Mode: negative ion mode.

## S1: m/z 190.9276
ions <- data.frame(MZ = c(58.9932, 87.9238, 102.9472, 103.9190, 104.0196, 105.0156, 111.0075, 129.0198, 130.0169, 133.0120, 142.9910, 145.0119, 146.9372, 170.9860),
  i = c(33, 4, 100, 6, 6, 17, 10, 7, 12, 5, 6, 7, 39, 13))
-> Likely inorganic or metal-containing ion. Estimated probability 0.80. Elutes at 12.4 min. Collision energy 30.

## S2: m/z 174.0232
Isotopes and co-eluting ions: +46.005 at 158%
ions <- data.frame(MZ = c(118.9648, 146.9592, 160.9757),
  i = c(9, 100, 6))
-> Likely inorganic or metal-containing ion. Estimated probability 0.80. Elutes at 12.6 min. Collision energy 30.

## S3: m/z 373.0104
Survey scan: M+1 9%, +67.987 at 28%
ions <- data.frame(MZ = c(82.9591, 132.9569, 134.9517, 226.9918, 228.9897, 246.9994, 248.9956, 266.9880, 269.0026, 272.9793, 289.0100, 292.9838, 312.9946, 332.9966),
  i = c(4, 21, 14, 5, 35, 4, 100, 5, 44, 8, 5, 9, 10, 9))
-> Likely metal adduct ion. Estimated probability 0.55. Elutes at 12.3 min. Collision energy 30.

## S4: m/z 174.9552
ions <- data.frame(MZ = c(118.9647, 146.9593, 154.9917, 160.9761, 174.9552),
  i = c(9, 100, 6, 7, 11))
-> Probably not a sample metabolite as such: calcium adduct ion, CaC3H3O6-. A better scan would help confirm this. Estimated probability 0.86. Elutes at 12.8 min. Collision energy 30.

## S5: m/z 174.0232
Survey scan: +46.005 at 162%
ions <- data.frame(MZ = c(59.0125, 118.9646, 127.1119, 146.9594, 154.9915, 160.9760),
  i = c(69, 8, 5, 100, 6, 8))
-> Likely inorganic or metal-containing ion. Estimated probability 0.80. Elutes at 12.2 min. Collision energy 30.

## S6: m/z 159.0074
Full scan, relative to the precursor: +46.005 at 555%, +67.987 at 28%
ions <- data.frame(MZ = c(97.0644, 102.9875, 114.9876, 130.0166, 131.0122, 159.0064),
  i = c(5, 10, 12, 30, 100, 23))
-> C9H3O3-; most likely C9H4O3 as [M-H]-. No structure assigned. Estimated probability 0.84. Elutes at 12.2 min. Collision energy 30.

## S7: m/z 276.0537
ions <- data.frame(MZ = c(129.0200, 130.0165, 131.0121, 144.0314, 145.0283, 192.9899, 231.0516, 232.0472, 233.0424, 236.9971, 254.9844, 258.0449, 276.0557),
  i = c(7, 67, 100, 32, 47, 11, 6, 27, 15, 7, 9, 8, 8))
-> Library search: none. Candidate ion formulas, none certain: C13H11ClN3O2- (43% of fragment height). Elutes at 12.0 min. Collision energy 30.

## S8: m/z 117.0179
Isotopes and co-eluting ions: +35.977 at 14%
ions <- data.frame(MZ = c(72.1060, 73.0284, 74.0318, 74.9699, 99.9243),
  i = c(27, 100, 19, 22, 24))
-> Likely inorganic or metal-containing ion. A better scan would help confirm this. Estimated probability 0.78. Elutes at 12.5 min. Collision energy 30.

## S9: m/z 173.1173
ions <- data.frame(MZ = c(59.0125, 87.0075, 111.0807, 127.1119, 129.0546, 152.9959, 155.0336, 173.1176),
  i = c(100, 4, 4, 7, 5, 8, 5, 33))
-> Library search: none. Formula: undetermined. Elutes at 12.2 min. Collision energy 30.

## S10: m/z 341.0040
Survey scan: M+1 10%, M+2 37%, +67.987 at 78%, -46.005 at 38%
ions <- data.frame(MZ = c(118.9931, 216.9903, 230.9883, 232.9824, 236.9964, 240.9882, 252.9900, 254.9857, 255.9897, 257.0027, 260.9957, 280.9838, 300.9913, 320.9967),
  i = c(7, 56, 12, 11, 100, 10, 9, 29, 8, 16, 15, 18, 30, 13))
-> Likely metal adduct ion. Estimated probability 0.52. Elutes at 12.4 min. Collision energy 30.

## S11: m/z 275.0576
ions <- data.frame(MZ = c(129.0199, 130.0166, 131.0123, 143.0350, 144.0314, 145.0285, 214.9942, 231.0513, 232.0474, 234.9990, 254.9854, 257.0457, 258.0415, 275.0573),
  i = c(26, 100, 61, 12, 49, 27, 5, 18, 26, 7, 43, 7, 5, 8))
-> Probably not a sample metabolite as such: nickel adduct ion, NiC12H15N3O-. Estimated probability 0.51. Elutes at 12.1 min. Collision energy 30.

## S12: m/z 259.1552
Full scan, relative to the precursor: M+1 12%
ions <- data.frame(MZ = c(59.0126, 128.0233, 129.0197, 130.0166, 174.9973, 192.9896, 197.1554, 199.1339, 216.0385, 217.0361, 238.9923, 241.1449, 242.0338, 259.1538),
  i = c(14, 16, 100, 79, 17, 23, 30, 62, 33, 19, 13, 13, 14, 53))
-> Ion formula C13H23O5-; adduct and structure open. Elutes at 12.1 min. Collision energy 30.

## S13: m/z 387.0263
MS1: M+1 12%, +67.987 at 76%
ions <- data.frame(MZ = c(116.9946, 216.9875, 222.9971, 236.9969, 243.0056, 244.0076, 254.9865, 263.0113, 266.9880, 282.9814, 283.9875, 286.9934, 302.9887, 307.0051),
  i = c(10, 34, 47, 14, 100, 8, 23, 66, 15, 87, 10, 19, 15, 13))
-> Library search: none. Candidate ion formulas, none certain: C15H10F3N2O5S- (88% of fragment height). Elutes at 12.3 min. Collision energy 30.

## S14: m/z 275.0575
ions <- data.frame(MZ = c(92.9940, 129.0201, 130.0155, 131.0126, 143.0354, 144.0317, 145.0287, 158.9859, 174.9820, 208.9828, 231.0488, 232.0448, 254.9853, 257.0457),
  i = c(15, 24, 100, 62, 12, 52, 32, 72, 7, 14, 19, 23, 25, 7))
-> Probably not a sample metabolite as such: nickel adduct ion, NiC12H15N3O-. Estimated probability 0.51. Elutes at 12.7 min. Collision energy 30.

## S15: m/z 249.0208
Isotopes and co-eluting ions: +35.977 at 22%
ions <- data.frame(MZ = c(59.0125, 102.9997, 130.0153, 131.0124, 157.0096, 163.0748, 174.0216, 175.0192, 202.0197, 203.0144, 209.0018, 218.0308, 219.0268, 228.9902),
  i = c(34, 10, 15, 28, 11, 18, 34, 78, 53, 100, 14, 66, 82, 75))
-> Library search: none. Formula: undetermined. Neutral losses: CH2O2 to 203.0144, C2H2O3 to 175.0192. Elutes at 12.4 min. Collision energy 30.

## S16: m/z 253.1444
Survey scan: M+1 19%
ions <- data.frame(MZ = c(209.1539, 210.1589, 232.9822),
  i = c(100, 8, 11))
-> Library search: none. Candidate ion formulas, none certain: C14H21O4- (32% of fragment height). Neutral losses: CO2 to 209.1539. Elutes at 12.7 min. Collision energy 30.

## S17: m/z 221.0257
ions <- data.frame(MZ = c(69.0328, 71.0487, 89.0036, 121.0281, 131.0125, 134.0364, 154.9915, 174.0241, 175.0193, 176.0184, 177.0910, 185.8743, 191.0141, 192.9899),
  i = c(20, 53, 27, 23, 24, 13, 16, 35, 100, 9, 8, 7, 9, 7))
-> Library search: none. Formula: undetermined. Neutral losses: CH2O2 to 175.0193. Elutes at 12.1 min. Collision energy 30.

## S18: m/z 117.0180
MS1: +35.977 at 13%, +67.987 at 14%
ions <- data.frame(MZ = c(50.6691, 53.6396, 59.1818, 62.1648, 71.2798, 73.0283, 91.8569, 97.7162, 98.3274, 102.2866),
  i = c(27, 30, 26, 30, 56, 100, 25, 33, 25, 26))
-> Likely inorganic or metal-containing ion. A better scan would help confirm this. Estimated probability 0.78. Elutes at 12.2 min. Collision energy 30.

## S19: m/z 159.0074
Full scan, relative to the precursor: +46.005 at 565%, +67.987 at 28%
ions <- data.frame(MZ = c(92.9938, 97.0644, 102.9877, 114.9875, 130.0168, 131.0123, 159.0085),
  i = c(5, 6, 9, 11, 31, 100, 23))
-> C9H3O3-; most likely C9H4O3 as [M-H]-. No structure assigned. Estimated probability 0.84. Elutes at 12.8 min. Collision energy 30.

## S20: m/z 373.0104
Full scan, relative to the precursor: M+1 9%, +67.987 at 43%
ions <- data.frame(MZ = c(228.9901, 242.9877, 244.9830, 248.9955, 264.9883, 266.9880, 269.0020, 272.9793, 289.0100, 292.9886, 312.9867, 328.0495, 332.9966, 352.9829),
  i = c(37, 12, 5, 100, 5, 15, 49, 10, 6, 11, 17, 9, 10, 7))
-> Likely metal adduct ion. Estimated probability 0.55. Elutes at 12.7 min. Collision energy 30.

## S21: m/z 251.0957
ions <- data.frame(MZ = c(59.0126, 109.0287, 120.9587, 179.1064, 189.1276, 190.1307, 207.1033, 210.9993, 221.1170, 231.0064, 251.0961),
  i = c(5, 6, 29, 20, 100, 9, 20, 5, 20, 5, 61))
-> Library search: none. Formula: undetermined. Neutral losses: CO2 to 207.1033. Elutes at 12.6 min. Collision energy 30.

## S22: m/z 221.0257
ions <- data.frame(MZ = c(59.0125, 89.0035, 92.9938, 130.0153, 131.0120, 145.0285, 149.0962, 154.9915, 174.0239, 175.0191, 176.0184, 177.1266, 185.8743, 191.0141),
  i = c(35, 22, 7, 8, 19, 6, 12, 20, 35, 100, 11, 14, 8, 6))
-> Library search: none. Formula: undetermined. Neutral losses: CH2O2 to 175.0191. Elutes at 12.5 min. Collision energy 30.

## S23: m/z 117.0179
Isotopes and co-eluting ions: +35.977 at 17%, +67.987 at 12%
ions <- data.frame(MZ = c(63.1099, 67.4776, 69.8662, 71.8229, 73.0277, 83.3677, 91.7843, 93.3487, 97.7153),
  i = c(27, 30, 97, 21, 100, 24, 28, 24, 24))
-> Likely inorganic or metal-containing ion. A better scan would help confirm this. Estimated probability 0.78. Elutes at 12.4 min. Collision energy 30.

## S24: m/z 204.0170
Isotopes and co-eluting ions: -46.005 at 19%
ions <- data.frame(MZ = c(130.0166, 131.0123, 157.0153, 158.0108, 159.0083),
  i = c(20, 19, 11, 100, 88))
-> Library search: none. Formula: undetermined. Neutral losses: CH2O2 to 158.0108, C2H2O3 to 130.0166. Elutes at 12.2 min. Collision energy 30.

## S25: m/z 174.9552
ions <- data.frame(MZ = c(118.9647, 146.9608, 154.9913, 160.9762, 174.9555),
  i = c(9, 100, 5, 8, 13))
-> Probably not a sample metabolite as such: calcium adduct ion, CaC3H3O6-. A better scan would help confirm this. Estimated probability 0.84. Elutes at 12.2 min. Collision energy 30.

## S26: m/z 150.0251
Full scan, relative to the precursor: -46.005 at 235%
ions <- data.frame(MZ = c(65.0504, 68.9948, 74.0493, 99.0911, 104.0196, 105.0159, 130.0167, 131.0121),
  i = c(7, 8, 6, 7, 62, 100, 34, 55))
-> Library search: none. Formula: undetermined. Neutral losses: HF to 130.0167, CH2O2 to 104.0196. Elutes at 12.7 min. Collision energy 30.

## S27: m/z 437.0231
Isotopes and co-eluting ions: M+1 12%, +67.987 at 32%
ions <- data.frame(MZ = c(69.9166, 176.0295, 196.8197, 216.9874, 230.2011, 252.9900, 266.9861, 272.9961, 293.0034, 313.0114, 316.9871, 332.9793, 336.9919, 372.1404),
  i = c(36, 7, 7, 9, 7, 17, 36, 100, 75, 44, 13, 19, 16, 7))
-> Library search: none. Candidate ion formulas, none certain: C16H13N4O7S2- (79% of fragment height). Elutes at 12.7 min. Collision energy 30.

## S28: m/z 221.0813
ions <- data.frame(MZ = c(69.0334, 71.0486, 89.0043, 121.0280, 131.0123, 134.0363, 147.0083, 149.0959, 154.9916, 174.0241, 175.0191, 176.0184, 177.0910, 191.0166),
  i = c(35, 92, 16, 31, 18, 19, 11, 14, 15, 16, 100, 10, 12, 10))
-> Tentatively Monobutyl phthalate, CCCCOC(=O)c1ccccc1C(=O)O (C12H14O4, [M-H]-). Much of the strong signal is not assigned to this ion. Elutes at 12.1 min. Collision energy 30.

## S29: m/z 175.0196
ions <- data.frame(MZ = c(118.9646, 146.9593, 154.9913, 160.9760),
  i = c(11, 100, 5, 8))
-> Likely inorganic or metal-containing ion. Estimated probability 0.80. Elutes at 12.5 min. Collision energy 30.

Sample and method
Sample origin: Homo sapiens
MS platform: Agilent 6545 QTOF
Strain: MDA-MB-231
Genotype: control (empty vector)
Material: breast cancer cells
Extract: 80% methanol
Run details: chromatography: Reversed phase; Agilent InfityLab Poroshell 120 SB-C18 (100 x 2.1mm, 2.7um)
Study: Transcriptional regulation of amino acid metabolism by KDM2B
